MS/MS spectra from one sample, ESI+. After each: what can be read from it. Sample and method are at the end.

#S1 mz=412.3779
{366.3732 100% (C24H48NO+); 371.1621 47%; 349.3477 37% (C24H45O+); 97.1012 33% (C7H13+); 83.0857 29% (C6H11+); 81.0701 20% (C6H9+); 95.0857 19% (C7H11+); 109.1012 19% (C8H13+); 331.3356 17% (C24H43+); 128.1070 16% (C7H14NO+); 135.1167 16% (C10H15+); 111.1168 15% (C8H15+); 149.1326 14% (C11H17+); 121.1013 13% (C9H13+); 123.1167 11% (C9H15+); 100.0757 11% (C5H10NO+); 111.0804 10% (C7H11O+); 114.0914 10% (C6H12NO+); 85.1013 9% (C6H13+); 97.0648 9% (C6H9O+); 139.1115 8% (C9H15O+); 163.1482 8% (C12H19+); 311.3137 7%; 125.1325 7% (C9H17+); 153.1271 7% (C10H17O+); 93.0699 6% (C7H9+); 127.1229 5%; 137.1326 5% (C10H17+); 177.1637 5% (C13H21+); 282.2798 5% (C18H36NO+); 85.0649 5% (C5H9O+); 156.1374 5% (C9H18NO+); 129.1106 4%; 368.8591 4%; 107.0857 4% (C8H11+); 142.1225 4%}
What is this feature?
Best ion formula, uncertain: C25H50NO3+. RT 7.4 min.

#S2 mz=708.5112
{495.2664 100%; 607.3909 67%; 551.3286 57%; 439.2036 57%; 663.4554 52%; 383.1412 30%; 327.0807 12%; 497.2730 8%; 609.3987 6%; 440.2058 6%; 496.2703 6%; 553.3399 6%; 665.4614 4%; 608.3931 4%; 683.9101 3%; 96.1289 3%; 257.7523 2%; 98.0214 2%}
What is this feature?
Neutral losses: C2H7N to 663.4554. Tentative formulas, best first: C44H71NO4P+ (69% of fragment height). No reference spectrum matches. RT 7.2 min.

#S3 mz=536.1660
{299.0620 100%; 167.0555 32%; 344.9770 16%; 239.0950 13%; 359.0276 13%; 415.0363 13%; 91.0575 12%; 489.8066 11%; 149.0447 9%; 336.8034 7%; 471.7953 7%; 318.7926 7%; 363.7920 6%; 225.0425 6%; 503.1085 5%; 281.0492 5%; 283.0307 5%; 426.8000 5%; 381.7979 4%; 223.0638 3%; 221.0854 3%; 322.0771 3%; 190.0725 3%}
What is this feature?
Likely siloxane background ion. RT 7.7 min.

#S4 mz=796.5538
{796.5545 100% (precursor); 462.3556 54% (C26H49NNaO4+); 292.2249 11% (C16H31NNaO2+); 527.3195 9% (C26H48NaO9+); 211.1304 8% (C10H20NaO3+); 381.2613 6% (C20H38NaO5+); 357.1884 6% (C16H30NaO7+)}
Which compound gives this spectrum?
Tentatively Rhizoleucinoside, CCCCCCCC(CC(=O)NC(CO)CC(C)C)OC(=O)CC(CCCCCCC)OC(=O)CC(CCCCCCC)OC1OC(C)C(O)C(O)C1O or a related isomer (C42H79NO11, [M+Na]+). Class: Fatty Acyls. RT 7.0 min.
Chance of each structure for C42H79NO11 [M+Na]+: Rhizoleucinoside, CCCCCCCC(CC(=O)NC(CO)CC(C)C)OC(=O)CC(CCCCCCC)OC(=O)CC(CCCCCCC)OC1OC(C)C(O)C(O)C1O (68%) | something else (32%)

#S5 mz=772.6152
{89.0598 100% (C4H9O2+); 133.0860 59% (C6H13O3+); 177.1123 21% (C8H17O4+); 85.1013 19% (C6H13+); 97.1015 10% (C7H13+); 87.0440 9% (C4H7O2+); 117.0911 8% (C6H13O2+); 111.1170 6% (C8H15+); 99.1169 5% (C7H15+); 772.6148 5% (precursor); 503.3095 4%; 161.8358 4%; 297.3151 4%; 728.7578 4%; 107.0701 4%; 83.0860 3%; 110.0725 3%; 131.0710 3%; 200.0636 3%; 215.1121 3%; 180.1822 3%; 140.9662 3%; 141.8285 3%}
Annotation?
[M+NH4]+ of C40H82O12; probably CCCCCCCCCCCCCCCCCCOCCOCCOCCOCCOCCOCCOCCOCCOCCOCCOCCO or a near isomer. Class: Organooxygen compounds. RT 7.9 min.
Chance of each structure for C40H82O12 [M+NH4]+: CCCCCCCCCCCCCCCCCCOCCOCCOCCOCCOCCOCCOCCOCCOCCOCCOCCO (70%) | something else (30%)

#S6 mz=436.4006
{89.0597 100%; 133.0860 51%; 195.1224 38% (C8H19O5+); 419.3747 34% (C24H51O5+); 85.1013 25% (C6H13+); 177.1128 11%; 187.0965 11%; 107.0702 10% (C4H11O3+); 97.0651 8% (C6H9O+); 99.0443 7% (C5H7O2+); 151.0961 7% (C6H15O4+); 97.1011 7% (C7H13+); 83.0858 6% (C6H11+); 135.0793 6%; 225.0618 6%; 279.8575 6%; 87.0914 5%; 145.0895 5%; 81.0699 5% (C6H9+)}
What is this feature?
[M+NH4]+ of C24H50O5; probably 2-[2-[2-(2-hexadecoxyethoxy)ethoxy]ethoxy]ethanol, CCCCCCCCCCCCCCCCOCCOCCOCCOCCO or a near isomer. Class: Organooxygen compounds. RT 7.2 min.
Chance of each structure for C24H50O5 [M+NH4]+: 2-[2-[2-(2-hexadecoxyethoxy)ethoxy]ethoxy]ethanol, CCCCCCCCCCCCCCCCOCCOCCOCCOCCO (72%) | something else (28%)

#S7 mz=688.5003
{227.1279 100% (C12H19O4+); 189.1122 51% (C9H17O4+); 397.2224 50%; 125.0962 50% (C8H13O+); 483.3683 41% (C28H51O6+); 415.2327 32% (C21H35O8+); 97.1013 30% (C7H13+); 653.4626 29% (C37H65O9+); 83.0857 11% (C6H11+); 107.0857 11% (C8H11+); 171.1018 11% (C9H15O3+); 245.1381 8% (C12H21O5+); 153.0913 6% (C9H13O2+); 81.0700 6% (C6H9+); 95.0855 5% (C7H11+); 109.1012 5% (C8H13+); 135.0803 5% (C9H11O+); 79.0545 4%; 143.1067 3%; 85.1013 3%; 313.2744 2%; 465.3590 2%}
Which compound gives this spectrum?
Best ion formula, uncertain: C37H70NO10+. RT 6.9 min.

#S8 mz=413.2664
{413.2661 100% (precursor); 301.1414 23% (C16H22NaO4+); 372.1670 18%; 189.0164 8% (C8H6NaO4+); 95.0855 5% (C7H11+); 209.0781 5% (C9H14NaO4+); 81.0700 5% (C6H9+); 163.1140 4%; 365.0199 4%; 123.1170 4% (C9H15+); 387.7551 3%; 213.8821 3%; 400.7176 3%; 109.1013 3% (C8H13+); 171.8031 3%}
Best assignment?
Tentatively Diisooctyl phthalate, CC(C)CCCCCOC(=O)c1ccccc1C(=O)OCCCCCC(C)C or a related isomer (C24H38O4, [M+Na]+). Class: Benzene and substituted derivatives. RT 7.1 min.
Chance of each structure for C24H38O4 [M+Na]+: Dioctyl Phthalate, CCCCCCCCOC(=O)c1ccccc1C(=O)OCCCCCCCC (30%) | Diisooctyl phthalate, CC(C)CCCCCOC(=O)c1ccccc1C(=O)OCCCCCC(C)C (12%) | something else (58%)

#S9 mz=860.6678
{89.0597 100% (C4H9O2+); 133.0860 62% (C6H13O3+); 85.1012 24% (C6H13+); 177.1122 17% (C8H17O4+); 97.1012 9% (C7H13+); 87.0442 8% (C4H7O2+); 117.0911 8% (C6H13O2+); 83.0859 5% (C6H11+); 860.6564 5%; 92.8628 4%; 722.0917 4%; 252.9404 4%; 99.1174 4%; 222.8938 4%}
What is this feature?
Tentatively CCCCCCCCCCCCCCCCCCOCCOCCOCCOCCOCCOCCOCCOCCOCCOCCOCCOCCOCCO or a related isomer (C44H90O14, [M+NH4]+). Class: Organooxygen compounds. RT 7.8 min.
Chance of each structure for C44H90O14 [M+NH4]+: CCCCCCCCCCCCCCCCCCOCCOCCOCCOCCOCCOCCOCCOCCOCCOCCOCCOCCOCCO (60%) | something else (40%)

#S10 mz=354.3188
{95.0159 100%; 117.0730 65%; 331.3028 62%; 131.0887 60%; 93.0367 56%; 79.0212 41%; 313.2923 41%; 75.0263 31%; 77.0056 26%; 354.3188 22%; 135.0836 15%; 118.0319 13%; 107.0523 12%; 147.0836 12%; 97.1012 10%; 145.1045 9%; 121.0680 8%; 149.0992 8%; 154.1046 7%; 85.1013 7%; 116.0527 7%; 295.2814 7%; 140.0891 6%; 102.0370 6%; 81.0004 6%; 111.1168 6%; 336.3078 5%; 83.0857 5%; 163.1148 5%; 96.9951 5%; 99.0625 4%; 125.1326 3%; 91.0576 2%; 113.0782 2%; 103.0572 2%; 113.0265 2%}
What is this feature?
Low-mass fragments fit 111.1168 C8H15+, 97.1012 C7H13+, 85.1013 C6H13+, 83.0857 C6H11+. No formula scored well. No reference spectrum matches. RT 7.4 min.

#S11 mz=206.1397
{206.1401 100% (precursor); 191.1432 73%; 189.1137 46% (C10H13N4+); 164.0931 44% (C7H10N5+); 165.1134 38% (C8H13N4+); 163.0981 38% (C8H11N4+); 122.0713 31% (C6H8N3+); 148.0870 29% (C8H10N3+); 112.0869 28% (C5H10N3+); 124.0871 28% (C6H10N3+); 110.0715 21% (C5H8N3+); 97.0762 19% (C5H9N2+); 123.0919 19% (C7H11N2+); 164.1179 18% (C9H14N3+); 109.0762 15% (C6H9N2+); 98.0714 15% (C4H8N3+); 138.1020 15% (C7H12N3+); 165.0771 15%; 95.0603 12% (C5H7N2+); 83.0605 12% (C4H7N2+); 136.0871 11% (C7H10N3+); 150.1024 11% (C8H12N3+); 126.1026 11% (C6H12N3+); 137.0821 11% (C6H9N4+); 123.0662 10% (C5H7N4+); 111.0917 10% (C6H11N2+); 179.1292 10% (C9H15N4+); 151.0978 10% (C7H11N4+); 147.0664 10% (C7H7N4+); 177.1136 9%; 121.0762 9% (C7H9N2+); 111.0792 9%; 82.0654 9% (C5H8N+); 162.1024 8% (C9H12N3+); 149.0825 7% (C7H9N4+); 85.0760 7% (C4H9N2+)}
Best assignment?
Composition C10H16N5+; not identified further. RT 7.1 min.

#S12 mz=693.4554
{693.4550 100% (precursor); 505.3499 14% (C28H50NaO6+); 211.0939 12% (C9H16NaO4+); 437.2159 6% (C21H34NaO8+); 227.1280 4% (C12H19O4+); 189.1123 3% (C9H17O4+); 97.1011 3% (C7H13+); 125.0961 3% (C8H13O+); 249.1100 2% (C12H18NaO4+); 109.1015 1% (C8H13+); 95.0855 1% (C7H11+); 85.0764 1%; 483.3688 1% (C28H51O6+); 517.3383 1% (C27H49O9+); 83.0859 1% (C6H11+); 658.6202 1%; 552.1761 1%; 287.2212 1% (C16H31O4+); 651.4127 1%; 477.8873 1%; 515.8953 1%; 94.9079 1%; 99.9058 1%}
Annotation?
Best ion formula, uncertain: C37H66NaO10+. RT 6.9 min.

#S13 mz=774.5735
{270.2430 100% (C16H32NO2+); 118.1227 39% (C6H16NO+); 252.2323 22% (C16H30NO+); 83.0857 16% (C6H11+); 153.1276 15% (C10H17O+); 288.2535 14% (C16H34NO3+); 440.3737 14% (C26H50NO4+); 100.1122 13% (C6H14N+); 628.5164 11% (C36H70NO7+); 458.3824 8%; 144.1022 5% (C7H14NO2+); 135.1168 5% (C10H15+); 171.1383 5% (C10H19O2+)}
Best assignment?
Tentatively Rhizoleucinoside, CCCCCCCC(CC(=O)NC(CO)CC(C)C)OC(=O)CC(CCCCCCC)OC(=O)CC(CCCCCCC)OC1OC(C)C(O)C(O)C1O or a related isomer (C42H79NO11, [M+H]+). Class: Fatty Acyls. RT 7.0 min.
Chance of each structure for C42H79NO11 [M+H]+: Rhizoleucinoside, CCCCCCCC(CC(=O)NC(CO)CC(C)C)OC(=O)CC(CCCCCCC)OC(=O)CC(CCCCCCC)OC1OC(C)C(O)C(O)C1O (53%) | something else (47%)

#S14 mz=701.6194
{384.3264 100% (C26H42NO+); 401.3528 61% (C26H45N2O+); 665.5983 49% (C44H77N2O2+); 105.0699 36% (C8H9+); 131.0856 28% (C10H11+); 117.0699 23% (C9H9+); 355.2996 14% (C25H39O+); 145.1013 10% (C11H13+); 367.2997 6% (C26H39O+); 143.0856 5% (C11H11+); 187.1484 4% (C14H19+); 122.0964 4%; 159.1171 3%; 201.1639 3%; 173.1325 3%; 95.0856 3%; 81.0701 3%; 215.1801 2%; 120.0807 2%; 109.1014 2%; 157.1011 2%; 171.1172 2%; 91.0541 2%; 83.0857 2%}
Best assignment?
Tentatively CCCCCCC(O)CCCCCCCCCCC(=O)NCc1cccc(CNC(=O)CCCCCCCCCCC(O)CCCCCC)c1 or a related isomer (C44H80N2O4, [M+H]+). Class: Fatty Acyls. RT 7.4 min.
Chance of each structure for C44H80N2O4 [M+H]+: CCCCCCC(O)CCCCCCCCCCC(=O)NCc1cccc(CNC(=O)CCCCCCCCCCC(O)CCCCCC)c1 (53%) | something else (47%)

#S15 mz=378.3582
{89.0598 100%; 151.0966 79% (C6H15O4+); 133.0860 27%; 85.1013 21% (C6H13+); 361.3324 16% (C21H45O4+); 107.0702 6% (C4H11O3+); 83.0857 3%; 99.1169 3%; 299.2942 3%; 97.1013 3%}
Identity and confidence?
Tentatively 2-[2-(2-pentadecoxyethoxy)ethoxy]ethanol, CCCCCCCCCCCCCCCOCCOCCOCCO or a related isomer (C21H44O4, [M+NH4]+). Class: Organooxygen compounds. RT 6.9 min.
Chance of each structure for C21H44O4 [M+NH4]+: 2-[2-(2-pentadecoxyethoxy)ethoxy]ethanol, CCCCCCCCCCCCCCCOCCOCCOCCO (66%) | something else (34%)

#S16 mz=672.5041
{227.1280 100% (C12H19O4+); 399.2384 61% (C21H35O7+); 109.1013 52% (C8H13+); 125.0962 50% (C8H13O+); 483.3679 46% (C28H51O6+); 467.3730 41% (C28H51O5+); 189.1123 41% (C9H17O4+); 97.1013 33% (C7H13+); 381.2272 27%; 637.4653 26%; 95.0856 17% (C7H11+); 81.0702 17% (C6H9+); 173.1176 13% (C9H17O3+); 83.0857 11% (C6H11+); 171.1020 6% (C9H15O3+); 107.0852 5% (C8H11+); 85.1015 4% (C6H13+); 123.1170 4% (C9H15+); 79.0544 4% (C6H7+); 143.1073 4% (C8H15O2+); 155.1060 4% (C9H15O2+); 153.0914 4% (C9H13O2+); 418.2000 4%; 483.9733 4%; 231.8177 4%; 632.6652 4%; 249.0832 3%; 75.9724 3%}
Which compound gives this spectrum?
Best ion formula, uncertain: C37H70NO9+. RT 7.3 min.

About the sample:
Acquired on: Q Exactive
Run type: blank
Dataset: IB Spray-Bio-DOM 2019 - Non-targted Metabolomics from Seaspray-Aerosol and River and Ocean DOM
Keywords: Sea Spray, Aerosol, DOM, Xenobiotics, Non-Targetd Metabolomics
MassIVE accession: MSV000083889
